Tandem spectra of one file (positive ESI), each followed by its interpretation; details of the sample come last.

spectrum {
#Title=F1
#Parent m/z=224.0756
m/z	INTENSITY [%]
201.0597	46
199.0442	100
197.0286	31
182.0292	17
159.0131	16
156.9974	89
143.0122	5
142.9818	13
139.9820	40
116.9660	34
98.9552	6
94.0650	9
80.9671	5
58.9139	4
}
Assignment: Losses from the precursor: C3H6 to 182.0292. Low-mass fragments fit 94.0650 C6H8N+. RT = 171 s

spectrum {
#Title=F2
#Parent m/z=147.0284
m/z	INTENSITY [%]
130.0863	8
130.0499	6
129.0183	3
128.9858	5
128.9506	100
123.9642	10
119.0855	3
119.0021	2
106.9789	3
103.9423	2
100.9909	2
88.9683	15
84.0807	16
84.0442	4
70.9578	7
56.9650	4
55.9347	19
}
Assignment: Likely inorganic or metal-containing ion. RT = 172 s

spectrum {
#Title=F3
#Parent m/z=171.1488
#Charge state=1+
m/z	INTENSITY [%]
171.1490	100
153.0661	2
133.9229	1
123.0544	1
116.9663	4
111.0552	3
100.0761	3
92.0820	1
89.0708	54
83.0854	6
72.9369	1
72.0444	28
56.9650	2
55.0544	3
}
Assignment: Ion C9H19N2O+, likely [M+H]+ of C9H18N2O; structure open. RT = 174 s.
Chance of each structure for C9H18N2O [M+H]+: 3-Cyclohexyl-1,1-dimethylurea, CN(C)C(=O)NC1CCCCC1 (0.27) | none of these (0.73)
Annotated peaks: 55.0544 C4H7+ | 72.0444 C3H6NO+ | 83.0854 C6H11+ | 89.0708 C3H9N2O+ | 100.0761 C5H10NO+ | 171.1490 C9H19N2O+ precursor

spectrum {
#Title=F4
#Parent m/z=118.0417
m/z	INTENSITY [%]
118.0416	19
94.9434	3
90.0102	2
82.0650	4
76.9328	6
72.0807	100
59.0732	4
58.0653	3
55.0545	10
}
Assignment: Low-mass fragments fit 55.0545 C4H7+. RT = 174 s

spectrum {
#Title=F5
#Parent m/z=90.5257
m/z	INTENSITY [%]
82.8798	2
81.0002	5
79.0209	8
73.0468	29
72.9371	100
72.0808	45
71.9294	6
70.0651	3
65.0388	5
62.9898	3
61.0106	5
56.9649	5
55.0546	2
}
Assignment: Unassigned. RT = 174 s

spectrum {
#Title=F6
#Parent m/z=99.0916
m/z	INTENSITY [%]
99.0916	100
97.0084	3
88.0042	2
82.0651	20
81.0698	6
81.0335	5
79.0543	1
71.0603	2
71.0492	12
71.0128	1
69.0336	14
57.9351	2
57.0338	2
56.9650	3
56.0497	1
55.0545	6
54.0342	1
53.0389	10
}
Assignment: Ion C5H11N2+, likely [M+H]+ of C5H10N2; structure open. RT = 174 s

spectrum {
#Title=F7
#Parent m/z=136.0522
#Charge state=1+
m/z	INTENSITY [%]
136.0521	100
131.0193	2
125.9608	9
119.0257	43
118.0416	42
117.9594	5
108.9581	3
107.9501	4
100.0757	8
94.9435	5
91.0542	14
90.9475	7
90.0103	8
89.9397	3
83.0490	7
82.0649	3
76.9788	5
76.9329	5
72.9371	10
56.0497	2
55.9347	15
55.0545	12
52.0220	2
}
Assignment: Losses from the precursor: NH3 to 119.0257, H2O to 118.0416, HCl to 100.0757, C2H6O to 90.0103. Low-mass fragments fit 100.0757 C5H10NO+, 91.0542 C7H7+, 83.0490 C5H7O+, 55.0545 C4H7+. Often a marker: 91.0542 (benzyl or tropylium); isomers are possible. RT = 175 s

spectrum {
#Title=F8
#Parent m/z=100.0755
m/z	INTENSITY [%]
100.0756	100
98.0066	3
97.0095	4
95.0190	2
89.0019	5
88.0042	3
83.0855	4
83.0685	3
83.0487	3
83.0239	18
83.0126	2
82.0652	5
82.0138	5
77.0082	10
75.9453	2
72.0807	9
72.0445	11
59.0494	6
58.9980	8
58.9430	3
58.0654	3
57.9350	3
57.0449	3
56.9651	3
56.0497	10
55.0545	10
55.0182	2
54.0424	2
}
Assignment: Ion formula C5H10NO+; adduct and structure open. A better scan would help confirm this. RT = 175 s

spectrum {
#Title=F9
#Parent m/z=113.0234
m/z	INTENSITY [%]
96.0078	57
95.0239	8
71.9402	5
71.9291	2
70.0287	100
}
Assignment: Tentative composition C5H5O3+. RT = 176 s

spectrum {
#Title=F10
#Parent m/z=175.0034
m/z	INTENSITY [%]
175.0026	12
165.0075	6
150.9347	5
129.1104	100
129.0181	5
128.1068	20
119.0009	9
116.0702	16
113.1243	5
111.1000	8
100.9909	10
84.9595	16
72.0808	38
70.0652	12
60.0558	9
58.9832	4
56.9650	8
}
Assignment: Unassigned. RT = 176 s

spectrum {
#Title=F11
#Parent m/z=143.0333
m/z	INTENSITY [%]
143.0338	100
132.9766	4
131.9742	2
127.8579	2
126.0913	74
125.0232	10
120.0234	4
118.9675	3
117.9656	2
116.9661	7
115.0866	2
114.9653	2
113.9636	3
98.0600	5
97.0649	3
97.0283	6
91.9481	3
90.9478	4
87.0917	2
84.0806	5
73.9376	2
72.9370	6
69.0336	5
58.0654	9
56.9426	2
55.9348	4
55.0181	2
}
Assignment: Ion C6H7O4+, likely [M+H]+ of C6H6O4; structure open. RT = 177 s

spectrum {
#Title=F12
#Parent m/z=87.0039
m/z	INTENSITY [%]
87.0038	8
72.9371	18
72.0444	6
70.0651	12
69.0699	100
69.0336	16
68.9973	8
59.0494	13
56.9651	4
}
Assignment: Not annotated. RT = 178 s

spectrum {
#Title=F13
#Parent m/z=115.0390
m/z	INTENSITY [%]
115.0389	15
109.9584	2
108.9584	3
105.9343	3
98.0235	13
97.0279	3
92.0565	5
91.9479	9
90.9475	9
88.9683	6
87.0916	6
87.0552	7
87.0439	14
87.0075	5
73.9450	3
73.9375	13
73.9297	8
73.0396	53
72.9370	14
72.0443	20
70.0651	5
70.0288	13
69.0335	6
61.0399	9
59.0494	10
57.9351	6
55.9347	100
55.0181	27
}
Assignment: Ion C5H7O3+, likely [M+H]+ of C5H6O3; structure open. Some main peaks are unassigned, so the spectrum may be mixed. RT = 178 s

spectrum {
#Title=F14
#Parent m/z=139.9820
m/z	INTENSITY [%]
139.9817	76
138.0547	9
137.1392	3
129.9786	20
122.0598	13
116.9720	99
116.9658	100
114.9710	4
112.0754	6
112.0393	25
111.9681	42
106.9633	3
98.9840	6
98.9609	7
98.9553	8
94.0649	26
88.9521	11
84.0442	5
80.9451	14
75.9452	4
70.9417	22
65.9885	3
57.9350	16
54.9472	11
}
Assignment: Likely inorganic or metal-containing ion. RT = 181 s

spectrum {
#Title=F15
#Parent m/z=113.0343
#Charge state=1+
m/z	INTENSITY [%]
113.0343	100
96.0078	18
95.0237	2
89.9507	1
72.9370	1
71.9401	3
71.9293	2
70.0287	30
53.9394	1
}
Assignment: [M+H]+ of C4H4N2O2, probably Uracil, O=c1cc[nH]c(=O)[nH]1. Likely class: Diazines. RT = 182 s.
Chance of each structure for C4H4N2O2 [M+H]+: Uracil, O=c1cc[nH]c(=O)[nH]1 (0.79) | none of these (0.21)
Annotated peaks: 70.0287 C3H4NO+ | 95.0237 C4H3N2O+ | 96.0078 C4H2NO2+ | 113.0343 C4H5N2O2+ precursor

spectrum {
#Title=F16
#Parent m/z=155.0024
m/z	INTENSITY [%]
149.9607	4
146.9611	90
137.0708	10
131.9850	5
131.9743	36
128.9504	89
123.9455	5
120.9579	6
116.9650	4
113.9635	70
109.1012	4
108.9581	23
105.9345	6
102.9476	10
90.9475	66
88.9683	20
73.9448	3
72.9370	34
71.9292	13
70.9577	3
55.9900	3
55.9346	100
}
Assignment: Likely inorganic or metal-containing ion. RT = 182 s

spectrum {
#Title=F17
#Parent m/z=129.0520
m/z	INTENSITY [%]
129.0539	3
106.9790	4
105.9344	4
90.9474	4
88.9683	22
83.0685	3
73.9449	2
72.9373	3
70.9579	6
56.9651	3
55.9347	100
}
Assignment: Tentative composition C4H10NaO3+. This ion alone may not settle the call. Some main peaks are unassigned, so the spectrum may be mixed. RT = 182 s

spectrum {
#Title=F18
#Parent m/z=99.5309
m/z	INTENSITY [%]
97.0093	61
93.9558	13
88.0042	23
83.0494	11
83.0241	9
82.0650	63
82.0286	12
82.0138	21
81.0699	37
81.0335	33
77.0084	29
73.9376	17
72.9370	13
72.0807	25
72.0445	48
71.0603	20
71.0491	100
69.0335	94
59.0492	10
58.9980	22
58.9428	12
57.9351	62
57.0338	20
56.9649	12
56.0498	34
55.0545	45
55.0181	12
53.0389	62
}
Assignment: Unassigned. RT = 182 s

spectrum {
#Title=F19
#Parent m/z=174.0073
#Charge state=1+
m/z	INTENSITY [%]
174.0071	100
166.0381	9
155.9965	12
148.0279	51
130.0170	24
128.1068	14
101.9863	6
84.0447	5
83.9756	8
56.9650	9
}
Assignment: Reads as calcium adduct ion (CaC4H8NO4+). RT = 186 s

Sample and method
Source: Homo sapiens
Preparation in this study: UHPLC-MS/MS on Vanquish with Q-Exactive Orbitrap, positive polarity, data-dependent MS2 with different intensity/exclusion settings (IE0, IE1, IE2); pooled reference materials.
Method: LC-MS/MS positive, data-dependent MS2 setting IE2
Material: cord serum
Data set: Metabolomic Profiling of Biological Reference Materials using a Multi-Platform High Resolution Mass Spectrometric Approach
Tags: Metabolomics, Biofluid
